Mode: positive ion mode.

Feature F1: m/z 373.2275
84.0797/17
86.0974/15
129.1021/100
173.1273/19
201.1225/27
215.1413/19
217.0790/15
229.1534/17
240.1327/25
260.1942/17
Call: By mass alone: 129.1021 C6H13N2O+. No confident formula. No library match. Retention time: 35 s.

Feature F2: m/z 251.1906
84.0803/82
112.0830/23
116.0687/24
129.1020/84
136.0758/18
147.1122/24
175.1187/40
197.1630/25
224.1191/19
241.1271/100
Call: No confident formula. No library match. Retention time: 173 s.

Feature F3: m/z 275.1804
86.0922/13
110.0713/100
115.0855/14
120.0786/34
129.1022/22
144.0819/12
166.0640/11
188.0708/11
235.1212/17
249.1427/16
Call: By mass alone: 129.1022 C6H13N2O+. No confident formula. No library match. Retention time: 167 s.

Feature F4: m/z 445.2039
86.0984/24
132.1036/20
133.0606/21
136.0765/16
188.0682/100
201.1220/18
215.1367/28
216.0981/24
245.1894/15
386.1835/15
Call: No confident formula. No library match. Retention time: 164 s.

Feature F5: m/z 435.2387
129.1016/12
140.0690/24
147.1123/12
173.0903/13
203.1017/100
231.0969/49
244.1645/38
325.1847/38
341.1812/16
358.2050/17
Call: Reads as magnesium adduct ion (MgC15H38N3O8Na+). Retention time: 173 s.

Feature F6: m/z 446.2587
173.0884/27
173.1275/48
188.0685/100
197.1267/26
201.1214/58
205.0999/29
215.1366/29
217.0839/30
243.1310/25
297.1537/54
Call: No confident formula. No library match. Retention time: 165 s.

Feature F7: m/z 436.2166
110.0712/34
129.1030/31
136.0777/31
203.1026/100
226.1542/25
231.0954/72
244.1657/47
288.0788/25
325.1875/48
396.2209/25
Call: By mass alone: 110.0712 C5H8N3+. Commonly read as 110.0712 (histidine immonium), though other structures fit. No confident formula. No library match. Retention time: 172 s.

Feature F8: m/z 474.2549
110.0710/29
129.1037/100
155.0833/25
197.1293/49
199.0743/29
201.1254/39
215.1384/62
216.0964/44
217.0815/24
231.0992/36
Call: Tentative composition C20H36N5O8+. A better scan would help confirm this. Retention time: 176 s.
Peak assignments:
- 231.0992: C12H13N3O2+•
- 217.0815: C8H13N2O5+
- 216.0964: C8H14N3O4+
- 215.1384: C10H19N2O3+
- 201.1254: C12H15N3+•
- 199.0743: C13H11O2+
- 110.0710: C5H8N3+

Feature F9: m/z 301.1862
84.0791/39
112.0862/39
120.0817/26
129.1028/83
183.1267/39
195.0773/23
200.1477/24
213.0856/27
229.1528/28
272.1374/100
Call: By mass alone: 112.0862 C5H10N3+. No confident formula. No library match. Retention time: 169 s.

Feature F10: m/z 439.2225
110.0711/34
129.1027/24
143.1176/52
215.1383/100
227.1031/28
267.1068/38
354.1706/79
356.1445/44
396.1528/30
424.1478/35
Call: By mass alone: 143.1176 C7H15N2O+, 110.0711 C5H8N3+. Commonly read as 110.0711 (histidine immonium), though other structures fit. No confident formula. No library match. Retention time: 175 s.

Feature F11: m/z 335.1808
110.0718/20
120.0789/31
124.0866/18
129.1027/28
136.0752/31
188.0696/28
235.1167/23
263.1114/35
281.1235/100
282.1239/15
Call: By mass alone: 124.0866 C6H10N3+. No confident formula. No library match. Retention time: 175 s.

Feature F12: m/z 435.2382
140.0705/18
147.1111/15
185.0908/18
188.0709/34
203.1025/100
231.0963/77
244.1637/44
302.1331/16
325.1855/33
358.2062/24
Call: By mass alone: 140.0705 C7H10NO2+. No confident formula. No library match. Retention time: 34 s.

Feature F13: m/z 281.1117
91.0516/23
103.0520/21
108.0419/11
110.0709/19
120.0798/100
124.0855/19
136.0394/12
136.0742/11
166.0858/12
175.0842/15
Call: Likely formula C13H16N2O5 ([M+H]+, ion C13H17N2O5+). A better scan would help confirm this. Retention time: 164 s.
Peak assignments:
- 166.0858: C9H12NO2+
- 136.0394: C7H6NO2+
- 120.0798: C8H10N+
Candidates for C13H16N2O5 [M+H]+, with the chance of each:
- H-phe-asp-oh, NC(Cc1ccccc1)C(=O)NC(CC(=O)O)C(=O)O 26%
- Asp-Phe, NC(CC(=O)O)C(=O)NC(Cc1ccccc1)C(=O)O 14%
- other 60%

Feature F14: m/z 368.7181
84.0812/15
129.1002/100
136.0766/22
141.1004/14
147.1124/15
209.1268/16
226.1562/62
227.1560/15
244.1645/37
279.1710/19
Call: By mass alone: 147.1124 C6H15N2O2+, 84.0812 C5H10N+. Commonly read as 84.0812 (lysine or pipecolate immonium), though other structures fit. No confident formula. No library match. Retention time: 160 s.

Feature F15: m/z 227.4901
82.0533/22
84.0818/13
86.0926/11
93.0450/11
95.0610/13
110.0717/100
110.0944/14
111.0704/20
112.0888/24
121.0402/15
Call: No confident formula. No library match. Retention time: 171 s.

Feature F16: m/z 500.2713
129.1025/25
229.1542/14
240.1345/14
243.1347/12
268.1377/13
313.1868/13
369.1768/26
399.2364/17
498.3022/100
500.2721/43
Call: By mass alone: 129.1025 C6H13N2O+. No confident formula. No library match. Retention time: 35 s.

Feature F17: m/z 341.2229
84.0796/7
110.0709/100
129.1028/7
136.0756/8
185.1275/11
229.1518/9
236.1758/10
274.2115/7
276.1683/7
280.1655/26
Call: By mass alone: 136.0756 C8H10NO+, 110.0709 C5H8N3+. Commonly read as 110.0709 (histidine immonium), though other structures fit. No confident formula. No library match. Retention time: 168 s.

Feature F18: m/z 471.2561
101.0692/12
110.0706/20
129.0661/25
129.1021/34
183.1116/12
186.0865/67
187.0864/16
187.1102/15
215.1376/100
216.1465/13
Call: Likely formula C20H34N6O7 ([M+H]+, ion C20H35N6O7+). A better scan would help confirm this. Retention time: 171 s.
Peak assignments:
- 215.1376: C10H19N2O3+
- 187.1102: C11H13N3+•
- 187.0864: C11H11N2O+
- 186.0865: C7H12N3O3+
- 183.1116: C9H15N2O2+
- 129.1021: C6H13N2O+
- 129.0661: C5H9N2O2+
- 110.0706: C5H8N3+

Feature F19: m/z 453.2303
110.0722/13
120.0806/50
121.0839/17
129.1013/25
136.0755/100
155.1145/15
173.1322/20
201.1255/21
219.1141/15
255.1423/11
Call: By mass alone: 173.1322 C13H17+, 136.0755 C8H10NO+, 120.0806 C8H10N+. Commonly read as 136.0755 (tyrosine immonium), 120.0806 (phenylalanine immonium), though other structures fit. No confident formula. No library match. Retention time: 178 s.

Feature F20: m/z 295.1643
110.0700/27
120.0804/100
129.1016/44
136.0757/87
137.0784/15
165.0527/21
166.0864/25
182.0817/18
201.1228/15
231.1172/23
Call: [M+H]+ of C15H22N2O4; a weak lead is H-Leu-Tyr-OH, CC(C)CC(N)C(=O)NC(Cc1ccc(O)cc1)C(=O)O or something close to it. Likely class: Carboxylic acids and derivatives. Retention time: 164 s.
Peak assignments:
- 201.1228: C9H17N2O3+ (C6H6O lost)
- 182.0817: C9H12NO3+
- 166.0864: C9H12NO2+
- 136.0757: C8H10NO+
- 129.1016: C6H13N2O+
- 120.0804: C8H10N+

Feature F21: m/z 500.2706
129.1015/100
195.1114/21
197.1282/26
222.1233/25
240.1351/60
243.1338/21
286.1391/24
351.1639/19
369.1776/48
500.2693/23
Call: No confident formula. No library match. Retention time: 176 s.

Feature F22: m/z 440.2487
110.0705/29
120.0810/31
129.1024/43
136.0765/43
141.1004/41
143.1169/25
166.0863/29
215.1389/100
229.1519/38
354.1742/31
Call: By mass alone: 166.0863 C9H12NO2+, 129.1024 C6H13N2O+, 120.0810 C8H10N+, 110.0705 C5H8N3+. Commonly read as 120.0810 (phenylalanine immonium), 110.0705 (histidine immonium), though other structures fit. No confident formula. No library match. Retention time: 176 s.

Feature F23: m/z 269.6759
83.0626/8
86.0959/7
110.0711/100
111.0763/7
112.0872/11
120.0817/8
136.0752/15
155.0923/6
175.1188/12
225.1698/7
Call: No confident formula. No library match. Retention time: 179 s.

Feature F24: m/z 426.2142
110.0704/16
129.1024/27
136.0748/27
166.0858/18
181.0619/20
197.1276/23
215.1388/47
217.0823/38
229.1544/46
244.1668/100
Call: By mass alone: 129.1024 C6H13N2O+, 110.0704 C5H8N3+. Commonly read as 110.0704 (histidine immonium), though other structures fit. No confident formula. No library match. Retention time: 179 s.

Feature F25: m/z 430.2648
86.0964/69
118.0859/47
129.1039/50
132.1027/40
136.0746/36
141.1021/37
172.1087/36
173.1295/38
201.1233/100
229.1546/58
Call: By mass alone: 141.1021 C7H13N2O+, 118.0859 C5H12NO2+, 86.0964 C5H12N+. Commonly read as 86.0964 (leucine or isoleucine immonium), though other structures fit. No confident formula. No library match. Retention time: 179 s.

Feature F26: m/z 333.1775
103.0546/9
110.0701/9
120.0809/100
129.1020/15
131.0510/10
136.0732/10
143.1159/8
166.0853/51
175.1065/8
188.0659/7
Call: By mass alone: 129.1020 C6H13N2O+, 120.0809 C8H10N+, 103.0546 C8H7+. Commonly read as 120.0809 (phenylalanine immonium), though other structures fit. No confident formula. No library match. Retention time: 28 s.

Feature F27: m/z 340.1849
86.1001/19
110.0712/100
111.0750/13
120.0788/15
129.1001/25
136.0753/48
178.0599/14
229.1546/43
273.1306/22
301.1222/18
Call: By mass alone: 136.0753 C8H10NO+, 110.0712 C5H8N3+. Commonly read as 136.0753 (tyrosine immonium), 110.0712 (histidine immonium), though other structures fit. No confident formula. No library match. Retention time: 164 s.

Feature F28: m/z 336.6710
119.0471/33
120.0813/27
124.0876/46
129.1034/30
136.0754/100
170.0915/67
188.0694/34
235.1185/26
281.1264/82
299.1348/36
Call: By mass alone: 136.0754 C8H10NO+. Commonly read as 136.0754 (tyrosine immonium), though other structures fit. No confident formula. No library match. Retention time: 176 s.

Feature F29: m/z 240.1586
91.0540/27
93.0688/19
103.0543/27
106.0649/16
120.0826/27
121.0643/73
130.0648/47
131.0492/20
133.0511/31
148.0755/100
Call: Likely Salbutamol, CC(C)(C)NCC(O)c1ccc(O)c(CO)c1 (C13H21NO3, [M+H]+). Retention time: 158 s.
Peak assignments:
- 131.0492: C9H7O+
- 130.0648: C9H8N+
- 121.0643: C8H9O+
- 106.0649: C7H8N+
- 103.0543: C8H7+
- 93.0688: C7H9+
- 91.0540: C7H7+ benzyl/tropylium
Candidates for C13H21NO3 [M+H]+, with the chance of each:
- Salbutamol, CC(C)(C)NCC(O)c1ccc(O)c(CO)c1 76%
- other 24%

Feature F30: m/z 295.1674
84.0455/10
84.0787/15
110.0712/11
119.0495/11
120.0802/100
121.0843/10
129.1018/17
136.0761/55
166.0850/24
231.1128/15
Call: By mass alone: 129.1018 C6H13N2O+, 120.0802 C8H10N+, 110.0712 C5H8N3+. Commonly read as 120.0802 (phenylalanine immonium), though other structures fit. No confident formula. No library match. Retention time: 35 s.

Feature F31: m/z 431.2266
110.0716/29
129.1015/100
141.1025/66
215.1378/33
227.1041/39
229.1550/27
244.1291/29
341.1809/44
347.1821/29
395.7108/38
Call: By mass alone: 141.1025 C7H13N2O+. Formula candidates: C19H33N6NaO2P+ (score 0.11, explains 85%). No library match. Retention time: 169 s.

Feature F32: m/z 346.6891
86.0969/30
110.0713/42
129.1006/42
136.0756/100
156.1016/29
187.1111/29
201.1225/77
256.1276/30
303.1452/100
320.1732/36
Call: By mass alone: 136.0756 C8H10NO+, 86.0969 C5H12N+. Commonly read as 136.0756 (tyrosine immonium), 86.0969 (leucine or isoleucine immonium), though other structures fit. No confident formula. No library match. Retention time: 177 s.

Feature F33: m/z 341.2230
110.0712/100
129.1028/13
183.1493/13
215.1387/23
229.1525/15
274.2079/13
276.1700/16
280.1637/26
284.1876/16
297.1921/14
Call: By mass alone: 110.0712 C5H8N3+. Commonly read as 110.0712 (histidine immonium), though other structures fit. No confident formula. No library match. Retention time: 34 s.

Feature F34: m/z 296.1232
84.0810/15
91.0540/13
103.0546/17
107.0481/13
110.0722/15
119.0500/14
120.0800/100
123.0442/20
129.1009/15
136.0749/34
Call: Tentative composition C13H18N3O5+. Retention time: 32 s.
Peak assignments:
- 136.0749: C8H10NO+
- 123.0442: C7H7O2+
- 120.0800: C8H10N+
- 107.0481: C7H7O+
- 103.0546: C8H7+
- 91.0540: C7H7+
- 84.0810: C5H10N+
Candidates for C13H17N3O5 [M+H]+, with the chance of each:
- Asparaginyl-Tyrosine, NC(=O)CC(N)C(=O)NC(Cc1ccc(O)cc1)C(=O)O 24%
- other 76%

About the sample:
Species: Homo sapiens
Instrument: maXis
Run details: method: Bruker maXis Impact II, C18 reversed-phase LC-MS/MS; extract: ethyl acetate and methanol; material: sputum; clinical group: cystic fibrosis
Data set: Longitudinal CF Sputum Samples
MassIVE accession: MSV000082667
